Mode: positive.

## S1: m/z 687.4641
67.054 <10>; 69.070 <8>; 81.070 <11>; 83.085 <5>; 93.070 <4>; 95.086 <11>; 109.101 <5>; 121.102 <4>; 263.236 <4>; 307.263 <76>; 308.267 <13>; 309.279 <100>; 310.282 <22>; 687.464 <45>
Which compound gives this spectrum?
Small ions: 95.086 C7H11+, 81.070 C6H9+, 67.054 C5H7+. RT 24.8 min.

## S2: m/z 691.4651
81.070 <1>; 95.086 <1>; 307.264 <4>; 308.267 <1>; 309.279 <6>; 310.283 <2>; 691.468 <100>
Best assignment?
Small ions: 95.086 C7H11+, 81.070 C6H9+. RT 24.8 min.

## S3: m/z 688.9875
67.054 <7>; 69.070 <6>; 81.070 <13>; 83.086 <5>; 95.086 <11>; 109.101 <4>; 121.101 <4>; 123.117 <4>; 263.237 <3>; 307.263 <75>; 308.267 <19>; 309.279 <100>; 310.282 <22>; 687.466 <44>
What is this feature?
Small ions: 95.086 C7H11+, 81.070 C6H9+, 67.054 C5H7+. RT 24.8 min.

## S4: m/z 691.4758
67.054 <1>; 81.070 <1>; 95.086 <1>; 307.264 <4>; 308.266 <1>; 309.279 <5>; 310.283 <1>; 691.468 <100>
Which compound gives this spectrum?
Small ions: 95.086 C7H11+, 81.070 C6H9+, 67.054 C5H7+. RT 24.9 min.

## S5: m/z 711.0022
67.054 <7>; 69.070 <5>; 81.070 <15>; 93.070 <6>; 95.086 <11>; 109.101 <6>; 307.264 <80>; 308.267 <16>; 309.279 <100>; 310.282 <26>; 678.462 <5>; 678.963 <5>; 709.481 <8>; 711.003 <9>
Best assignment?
Small ions: 95.086 C7H11+, 81.070 C6H9+, 67.054 C5H7+. RT 24.9 min.

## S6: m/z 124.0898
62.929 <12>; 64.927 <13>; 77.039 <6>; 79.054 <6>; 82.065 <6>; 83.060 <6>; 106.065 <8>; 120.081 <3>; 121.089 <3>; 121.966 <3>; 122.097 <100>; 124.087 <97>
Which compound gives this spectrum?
Small ions: 79.054 C6H7+. RT 24.9 min.

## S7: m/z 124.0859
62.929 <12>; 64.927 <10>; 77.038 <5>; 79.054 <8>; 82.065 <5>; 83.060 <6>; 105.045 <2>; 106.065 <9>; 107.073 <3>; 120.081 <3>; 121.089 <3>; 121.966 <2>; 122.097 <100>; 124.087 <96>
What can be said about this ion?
Small ions: 83.060 C4H7N2+, 79.054 C6H7+, 77.038 C6H5+. RT 25.1 min.

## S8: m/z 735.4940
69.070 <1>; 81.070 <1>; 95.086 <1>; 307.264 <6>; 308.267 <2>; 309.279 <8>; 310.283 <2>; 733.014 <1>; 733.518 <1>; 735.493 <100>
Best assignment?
Small ions: 95.086 C7H11+, 81.070 C6H9+, 69.070 C5H9+. RT 25.1 min.

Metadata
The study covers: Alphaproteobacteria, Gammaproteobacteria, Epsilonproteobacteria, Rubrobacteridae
Instrument: maXis
Preparation in this study: Cultures (100 mL, mostly ASW/HD 1:10) grown 3-5 days; biomass extracted with acetone, reconstituted in acetonitrile; UPLC C18 column, positive ESI, Bruker maXis HD QToF, data-dependent MS/MS.
Extract: acetone extract of biomass
Material: bacterial cells
Method: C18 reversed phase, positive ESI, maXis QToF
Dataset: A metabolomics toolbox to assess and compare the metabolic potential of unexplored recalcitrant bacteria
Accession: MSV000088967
